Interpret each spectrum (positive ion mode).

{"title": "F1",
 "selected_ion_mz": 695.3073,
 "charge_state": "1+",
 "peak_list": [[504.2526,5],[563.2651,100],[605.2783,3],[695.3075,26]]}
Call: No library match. Tentative formulas, best first: C39H43N4O8+ 0.13; C33H52NaO12S+ 0.09. Losses from the precursor: C5H8O4 to 563.2651. Elutes at 1.5 min. CE 30.

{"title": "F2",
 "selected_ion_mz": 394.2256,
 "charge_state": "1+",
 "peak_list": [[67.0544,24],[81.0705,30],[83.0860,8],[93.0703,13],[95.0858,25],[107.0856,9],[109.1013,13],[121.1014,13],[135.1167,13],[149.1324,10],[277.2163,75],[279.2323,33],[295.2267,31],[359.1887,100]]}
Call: Ion C18H36NO6S+, likely [M+NH4]+ of C18H32O6S; structure open. Elutes at 1.5 min. CE 30.
Assigned peaks: 67.0544: C5H7+; 81.0705: C6H9+; 83.0860: C6H11+; 93.0703: C7H9+; 95.0858: C7H11+; 107.0856: C8H11+; 109.1013: C8H13+; 121.1014: C9H13+; 135.1167: C10H15+; 149.1324: C11H17+; 295.2267: C18H31O3+ (loss of H5NO3S); 359.1887: C18H31O5S+ (loss of H2O + NH3)

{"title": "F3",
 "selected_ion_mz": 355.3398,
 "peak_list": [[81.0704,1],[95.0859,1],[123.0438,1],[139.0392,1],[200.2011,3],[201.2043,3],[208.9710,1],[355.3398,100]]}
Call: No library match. Formula: undetermined. Low-mass fragments fit 139.0392 C7H7O3+, 123.0438 C7H7O2+, 95.0859 C7H11+, 81.0704 C6H9+. Elutes at 1.5 min. CE 30.

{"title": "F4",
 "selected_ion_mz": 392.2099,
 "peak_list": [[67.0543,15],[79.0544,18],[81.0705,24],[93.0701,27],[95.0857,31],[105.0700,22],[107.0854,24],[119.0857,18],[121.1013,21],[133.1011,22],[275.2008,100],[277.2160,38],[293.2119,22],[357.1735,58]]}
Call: Ion C18H34NO6S+, likely [M+NH4]+ of C18H30O6S; structure open. Elutes at 1.5 min. CE 30.
Assigned peaks: 67.0543: C5H7+; 79.0544: C6H7+; 81.0705: C6H9+; 93.0701: C7H9+; 95.0857: C7H11+; 105.0700: C8H9+; 107.0854: C8H11+; 119.0857: C9H11+; 121.1013: C9H13+; 133.1011: C10H13+; 293.2119: C18H29O3+ (loss of H5NO3S); 357.1735: C18H29O5S+ (loss of H2O + NH3)

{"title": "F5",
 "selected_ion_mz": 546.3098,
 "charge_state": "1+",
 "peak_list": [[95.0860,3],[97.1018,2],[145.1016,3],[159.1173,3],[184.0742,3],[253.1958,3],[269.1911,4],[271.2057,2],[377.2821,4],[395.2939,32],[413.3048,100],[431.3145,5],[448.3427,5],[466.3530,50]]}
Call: Best ion formula, uncertain: C27H48NO8S+. Elutes at 1.5 min. CE 30.

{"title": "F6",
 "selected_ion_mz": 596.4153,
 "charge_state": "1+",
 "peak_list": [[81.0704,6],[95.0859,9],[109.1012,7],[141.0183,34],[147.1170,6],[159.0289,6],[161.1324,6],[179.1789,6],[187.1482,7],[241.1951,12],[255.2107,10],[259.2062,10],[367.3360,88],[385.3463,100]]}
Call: Ion C33H58NO8+, likely [M+NH4]+ of C33H54O8; structure open. Elutes at 1.5 min. CE 30.
Assigned peaks: 81.0704: C6H9+; 95.0859: C7H11+; 109.1012: C8H13+; 141.0183: C6H5O4+; 147.1170: C11H15+; 159.0289: C6H7O5+; 161.1324: C12H17+; 179.1789: C13H23+; 187.1482: C14H19+; 241.1951: C18H25+; 255.2107: C19H27+; 259.2062: C18H27O+; 367.3360: C27H43+; 385.3463: C27H45O+

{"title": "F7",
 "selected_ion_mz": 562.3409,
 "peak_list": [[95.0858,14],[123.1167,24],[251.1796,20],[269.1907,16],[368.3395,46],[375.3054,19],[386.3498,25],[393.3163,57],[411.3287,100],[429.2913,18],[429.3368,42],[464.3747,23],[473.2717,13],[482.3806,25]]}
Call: Best ion formula, uncertain: C28H52NO8S+. Elutes at 1.5 min. CE 30.
Assigned peaks: 95.0858: C7H11+; 123.1167: C9H15+; 251.1796: C19H23+; 269.1907: C19H25O+; 411.3287: C25H47O2S+; 464.3747: C28H50NO4+ (loss of H2O4S); 473.2717: C28H41O4S+ (loss of H11NO4)

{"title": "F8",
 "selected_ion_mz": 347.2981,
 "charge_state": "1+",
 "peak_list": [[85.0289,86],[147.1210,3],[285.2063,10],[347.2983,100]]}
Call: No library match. Tentative formulas, best first: C20H43O2S+ 0.17. Low-mass fragments fit 85.0289 C4H5O2+. Elutes at 1.5 min. CE 30.

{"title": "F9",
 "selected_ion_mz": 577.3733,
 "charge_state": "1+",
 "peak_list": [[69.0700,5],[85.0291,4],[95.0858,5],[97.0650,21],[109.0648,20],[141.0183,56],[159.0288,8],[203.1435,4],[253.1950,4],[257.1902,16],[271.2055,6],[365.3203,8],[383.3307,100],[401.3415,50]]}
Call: Ion C33H53O8+, likely [M+H]+ of C33H52O8; structure open. Elutes at 1.5 min. CE 30.
Possible structures for C33H52O8 [M+H]+ (probability): CC(C)CCCC(C)C1C(OC2OC(C(=O)O)C(O)C(O)C2O)CC2C3CCC4=CC(=O)CCC4(C)C3CCC21C (in silico) 0.05; CC(CCCC(C)C1CCC2C3CCC4=CC(=O)CCC4(C)C3CCC12C)COC1OC(C(=O)O)C(O)C(O)C1O (in silico) 0.03; CC(C)CCC(OC1OC(C(=O)O)C(O)C(O)C1O)C(C)C1CCC2C3CCC4=CC(=O)CCC4(C)C3CCC12C (in silico) 0.03; something else 0.89
Assigned peaks: 69.0700: C5H9+; 95.0858: C7H11+; 97.0650: C6H9O+; 109.0648: C7H9O+; 141.0183: C6H5O4+; 159.0288: C6H7O5+; 203.1435: C14H19O+; 257.1902: C18H25O+; 271.2055: C19H27O+; 365.3203: C27H41+; 383.3307: C27H43O+; 401.3415: C27H45O2+

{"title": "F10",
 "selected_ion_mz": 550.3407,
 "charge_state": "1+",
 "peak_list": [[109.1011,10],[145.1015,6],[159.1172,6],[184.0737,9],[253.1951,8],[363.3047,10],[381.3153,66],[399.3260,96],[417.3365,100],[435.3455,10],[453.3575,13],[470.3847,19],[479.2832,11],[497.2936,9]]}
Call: Composition C27H52NO8S+; not identified further. Elutes at 1.5 min. CE 30.

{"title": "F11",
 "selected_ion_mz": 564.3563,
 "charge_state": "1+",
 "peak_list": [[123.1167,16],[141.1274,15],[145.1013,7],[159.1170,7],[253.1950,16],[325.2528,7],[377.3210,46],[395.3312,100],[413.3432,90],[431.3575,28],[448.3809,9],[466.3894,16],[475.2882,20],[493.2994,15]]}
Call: Ion C28H54NO8S+, likely [M+NH4]+ of C28H50O8S; structure open. Elutes at 1.5 min. CE 30.

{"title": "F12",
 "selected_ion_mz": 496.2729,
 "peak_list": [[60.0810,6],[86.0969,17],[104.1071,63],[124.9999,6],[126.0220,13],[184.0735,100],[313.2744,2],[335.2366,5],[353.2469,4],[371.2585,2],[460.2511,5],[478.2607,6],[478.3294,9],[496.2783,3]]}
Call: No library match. Tentative formulas, best first: C26H42NO6S+ 0.92. If C26H42NO6S+: assigned ions: 460.2511 C26H38NO4S+, 353.2469 C24H33O2+, 335.2366 C24H31O+, 126.0220 C2H8NO3S+, 104.1071 C5H14NO+, 86.0969 C5H12N+, 60.0810 C3H10N+. The spectrum may be mixed. Elutes at 1.6 min. CE 30.

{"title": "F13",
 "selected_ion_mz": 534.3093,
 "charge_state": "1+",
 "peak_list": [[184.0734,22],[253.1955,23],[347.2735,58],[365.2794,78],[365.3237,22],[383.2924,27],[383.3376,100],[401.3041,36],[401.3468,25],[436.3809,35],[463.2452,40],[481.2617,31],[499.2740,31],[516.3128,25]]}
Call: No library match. Formula: undetermined. Elutes at 1.6 min. CE 30.

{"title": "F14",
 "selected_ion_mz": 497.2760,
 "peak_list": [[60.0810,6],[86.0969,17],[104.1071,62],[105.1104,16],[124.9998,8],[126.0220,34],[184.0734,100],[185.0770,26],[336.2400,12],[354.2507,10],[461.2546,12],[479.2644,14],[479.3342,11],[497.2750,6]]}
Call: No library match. Formula: undetermined. Low-mass fragments fit 104.1071 C5H14NO+, 86.0969 C5H12N+, 60.0810 C3H10N+. Possible markers: 104.1071 (choline). The spectrum may be mixed. Elutes at 1.6 min. CE 30.

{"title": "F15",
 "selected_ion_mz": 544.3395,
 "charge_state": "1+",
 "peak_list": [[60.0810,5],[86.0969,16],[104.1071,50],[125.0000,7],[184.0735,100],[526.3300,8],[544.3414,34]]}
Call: A weak lead: LPC 20:4, C28H50NO7P, [M+H]+. Elutes at 1.6 min. CE 30.
Assigned peaks: 60.0810: C3H10N+; 86.0969: C5H12N+; 104.1071: C5H14NO+; 125.0000: C2H6O4P+; 184.0735: C5H15NO4P+; 526.3300: C28H49NO6P+ (loss of H2O); 544.3414: precursor

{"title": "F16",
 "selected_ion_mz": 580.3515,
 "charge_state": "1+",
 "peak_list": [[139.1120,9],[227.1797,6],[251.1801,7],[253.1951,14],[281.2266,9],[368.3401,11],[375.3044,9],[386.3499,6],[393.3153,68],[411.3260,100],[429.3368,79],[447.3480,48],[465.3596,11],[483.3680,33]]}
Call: Ion C28H54NO9S+, likely [M+NH4]+ of C28H50O9S; structure open. Elutes at 1.6 min. CE 30.

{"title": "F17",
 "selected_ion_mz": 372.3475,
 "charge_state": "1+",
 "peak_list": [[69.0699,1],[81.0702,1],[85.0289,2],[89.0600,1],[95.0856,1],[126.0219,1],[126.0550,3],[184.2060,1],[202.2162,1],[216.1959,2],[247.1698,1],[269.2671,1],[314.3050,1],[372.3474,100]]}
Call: Ion C22H46NO3+, likely [M]+ of C22H46NO3; structure open. Elutes at 1.6 min. CE 30.
Possible structures for C22H46NO3 [M]+ (probability): C[N+](C)(CCCCCCCCCCO)CCCCCCCCCC(=O)O (in silico) 0.17; something else 0.83
Assigned peaks: 69.0699: C5H9+; 81.0702: C6H9+; 85.0289: C4H5O2+; 95.0856: C7H11+; 184.2060: C12H26N+; 202.2162: C12H28NO+; 216.1959: C12H26NO2+; 314.3050: C19H40NO2+ (loss of C3H6O); 372.3474: precursor

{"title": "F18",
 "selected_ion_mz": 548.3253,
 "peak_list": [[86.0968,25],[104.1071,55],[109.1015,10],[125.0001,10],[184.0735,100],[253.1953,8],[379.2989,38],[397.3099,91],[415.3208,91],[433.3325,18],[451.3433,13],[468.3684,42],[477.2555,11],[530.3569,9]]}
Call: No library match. Tentative formulas, best first: C27H52NO6P2+ 0.09. Losses from the precursor: SO3 to 468.3684. Low-mass fragments fit 109.1015 C8H13+, 104.1071 C5H14NO+, 86.0968 C5H12N+. Possible markers: 104.1071 (choline). Elutes at 1.6 min. CE 30.

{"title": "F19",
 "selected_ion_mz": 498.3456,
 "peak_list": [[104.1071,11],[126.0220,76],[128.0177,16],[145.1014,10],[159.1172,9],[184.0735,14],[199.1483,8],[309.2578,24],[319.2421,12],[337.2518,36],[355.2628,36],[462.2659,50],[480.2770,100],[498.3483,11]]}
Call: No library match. Formula: undetermined. Low-mass fragments fit 159.1172 C12H15+, 145.1014 C11H13+, 104.1071 C5H14NO+. The spectrum may be mixed. Elutes at 1.6 min. CE 30.

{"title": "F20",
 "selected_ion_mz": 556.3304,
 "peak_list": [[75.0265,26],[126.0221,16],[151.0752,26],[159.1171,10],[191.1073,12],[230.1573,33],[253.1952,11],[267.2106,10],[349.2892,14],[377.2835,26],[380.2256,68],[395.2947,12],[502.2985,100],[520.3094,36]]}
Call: Ion C29H50NO7S+, likely [M+H]+ of C29H49NO7S; structure open. Elutes at 1.6 min. CE 30.
Assigned peaks: 75.0265: C3H7S+; 126.0221: C2H8NO3S+; 151.0752: C9H11O2+; 159.1171: C12H15+; 191.1073: C12H15O2+; 230.1573: C12H24NOS+; 253.1952: C19H25+; 267.2106: C20H27+; 349.2892: C26H37+; 377.2835: C27H37O+; 380.2256: C21H34NO3S+; 395.2947: C27H39O2+; 502.2985: C29H44NO4S+ (loss of 3 H2O); 520.3094: C29H46NO5S+ (loss of 2 H2O)

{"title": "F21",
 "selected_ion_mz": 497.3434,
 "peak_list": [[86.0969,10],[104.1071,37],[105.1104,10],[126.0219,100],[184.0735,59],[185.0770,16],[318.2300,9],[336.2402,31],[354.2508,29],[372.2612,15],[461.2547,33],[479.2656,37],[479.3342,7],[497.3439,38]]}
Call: Composition C24H51NO7P+; not identified further. The selected precursor is its M+1 isotope peak. The spectrum may be mixed. Elutes at 1.6 min. CE 30.

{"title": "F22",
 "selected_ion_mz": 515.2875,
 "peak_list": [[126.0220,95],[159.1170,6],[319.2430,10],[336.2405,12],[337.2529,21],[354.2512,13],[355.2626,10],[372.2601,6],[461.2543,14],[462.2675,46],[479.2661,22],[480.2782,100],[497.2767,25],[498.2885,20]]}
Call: Composition C26H44NO7S+; not identified further. The selected precursor is its M+1 isotope peak. The spectrum may be mixed. Elutes at 1.6 min. CE 30.

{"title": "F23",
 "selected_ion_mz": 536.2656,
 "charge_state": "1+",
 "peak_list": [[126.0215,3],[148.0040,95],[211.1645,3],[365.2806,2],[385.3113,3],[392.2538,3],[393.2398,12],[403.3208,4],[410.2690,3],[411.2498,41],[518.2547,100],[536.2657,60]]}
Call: Tentatively CC(CCC(=O)NCCS(=O)(=O)O)C1CCC2C3C(O)CC4CC(O)CCC4(C)C3CC(=O)C12C or a related isomer (C26H43NO7S, [M+Na]+). Class: Steroids and steroid derivatives. Elutes at 1.7 min. CE 30.
Assigned peaks: 411.2498: C24H36NaO4+; 518.2547: C26H41NNaO6S+ (loss of H2O); 536.2657: precursor

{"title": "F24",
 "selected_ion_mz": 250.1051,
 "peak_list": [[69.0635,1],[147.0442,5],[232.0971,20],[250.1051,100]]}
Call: Composition C11H17NNaO4+; not identified further. Another ion of the same compound would help confirm this. Elutes at 1.7 min. CE 30.

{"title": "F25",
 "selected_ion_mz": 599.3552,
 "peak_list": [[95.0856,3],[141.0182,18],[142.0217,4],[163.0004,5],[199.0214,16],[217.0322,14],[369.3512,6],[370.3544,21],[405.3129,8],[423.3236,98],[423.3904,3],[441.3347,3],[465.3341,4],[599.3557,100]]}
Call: Ion C33H52NaO8+, likely [M+Na]+ of C33H52O8; structure open. Elutes at 1.8 min. CE 30.
Possible structures for C33H52O8 [M+Na]+ (probability): calcidiol 3-O-(beta-glucuronide), C=C1CCC(OC2OC(C(=O)O)C(O)C(O)C2O)CC1=CC=C1CCCC2(C)C1CCC2C(C)CCCC(C)(C)O 0.18; calcidiol 25-O-(beta-glucuronide), C=C1CCC(O)CC1=CC=C1CCCC2(C)C1CCC2C(C)CCCC(C)(C)OC1OC(C(=O)O)C(O)C(O)C1O 0.15; 1-Hydroxyvitamin D3 3-glucopyranoside, C=C1C(=CC=C2CCCC3(C)C2CCC3C(C)CCCC(C)C)CC(OC2OC(C(=O)O)C(O)C(O)C2O)CC1O 0.05; something else 0.62
Assigned peaks: 141.0182: C6H5O4+; 163.0004: C6H4NaO4+; 199.0214: C6H8NaO6+; 217.0322: C6H10NaO7+; 369.3512: C27H45+; 405.3129: C27H42NaO+; 423.3236: C27H44NaO2+; 465.3341: C29H46NaO3+; 599.3557: precursor

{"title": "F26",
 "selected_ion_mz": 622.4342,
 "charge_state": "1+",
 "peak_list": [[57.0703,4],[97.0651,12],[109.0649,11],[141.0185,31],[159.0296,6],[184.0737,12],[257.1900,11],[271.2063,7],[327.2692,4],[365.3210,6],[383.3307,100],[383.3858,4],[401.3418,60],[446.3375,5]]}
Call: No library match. Formula: undetermined. Low-mass fragments fit 141.0185 C6H5O4+, 109.0649 C7H9O+, 97.0651 C6H9O+. Elutes at 1.8 min. CE 30.

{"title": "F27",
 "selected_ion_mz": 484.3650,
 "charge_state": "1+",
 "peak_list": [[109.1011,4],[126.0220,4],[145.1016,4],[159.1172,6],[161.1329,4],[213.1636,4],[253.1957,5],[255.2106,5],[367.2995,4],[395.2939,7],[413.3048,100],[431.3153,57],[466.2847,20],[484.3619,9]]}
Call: Tentatively CC(CCCC(CO)C(=O)O)C1CCC2C3C(O)CC4CC(O)CCC4(C)C3CC(O)C12C or a related isomer (C27H46O6, [M+NH4]+). This scan alone may not settle the call. Elutes at 1.8 min. CE 30.
Possible structures for C27H46O6 [M+NH4]+ (probability): CC(CCC(O)C(C)C(=O)O)C1CCC2C3C(O)CC4CC(O)CCC4(C)C3CC(O)C12C 0.15; CC(CCCC(CO)C(=O)O)C1CCC2C3C(O)CC4CC(O)CCC4(C)C3CC(O)C12C 0.08; something else 0.77
Assigned peaks: 109.1011: C8H13+; 145.1016: C11H13+; 159.1172: C12H15+; 161.1329: C12H17+; 213.1636: C16H21+; 253.1957: C19H25+; 255.2106: C19H27+; 367.2995: C26H39O+; 395.2939: C27H39O2+ (loss of H11NO4); 413.3048: C27H41O3+ (loss of H9NO3); 431.3153: C27H43O4+ (loss of 2 H2O + NH3); 484.3619: precursor

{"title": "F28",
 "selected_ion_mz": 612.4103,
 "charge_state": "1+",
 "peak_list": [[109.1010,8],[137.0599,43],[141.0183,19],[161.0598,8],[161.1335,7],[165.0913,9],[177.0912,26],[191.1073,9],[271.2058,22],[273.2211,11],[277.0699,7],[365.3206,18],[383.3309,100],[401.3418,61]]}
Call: Best ion formula, uncertain: C33H58NO9+. Another ion of the same compound would help confirm this. Elutes at 1.8 min. CE 30.
Assigned peaks: 109.1010: C8H13+; 137.0599: C8H9O2+; 141.0183: C6H5O4+; 161.0598: C10H9O2+; 161.1335: C12H17+; 165.0913: C10H13O2+; 177.0912: C11H13O2+; 191.1073: C12H15O2+; 271.2058: C19H27O+; 273.2211: C19H29O+; 383.3309: C27H43O+; 401.3418: C27H45O2+

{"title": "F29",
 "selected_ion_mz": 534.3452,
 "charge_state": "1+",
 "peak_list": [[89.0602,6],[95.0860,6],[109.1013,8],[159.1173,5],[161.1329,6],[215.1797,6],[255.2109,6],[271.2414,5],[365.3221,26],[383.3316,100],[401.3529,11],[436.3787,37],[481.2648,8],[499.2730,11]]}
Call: Composition C27H52NO7S+; not identified further. This scan alone may not settle the call. Elutes at 1.8 min. CE 30.

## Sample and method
Mass spectrometer: Thermo Q Exactive HF hybrid Orbitrap
Study design: Mice of the genetically resistant CBA/J strain were switched for two days to a free L-amino acid diet, a casein diet or vivarium chow, without infection. Small intestinal content metabolomics asks how dietary amino acids change the gut metabolome that supports Salmonella Typhimurium colonization.
Sample metadata: run type: pooled QC; material: Feces; chromatography: HILIC; XBridge BEH Amide (100 x 2.1mm,2.5um)
Project: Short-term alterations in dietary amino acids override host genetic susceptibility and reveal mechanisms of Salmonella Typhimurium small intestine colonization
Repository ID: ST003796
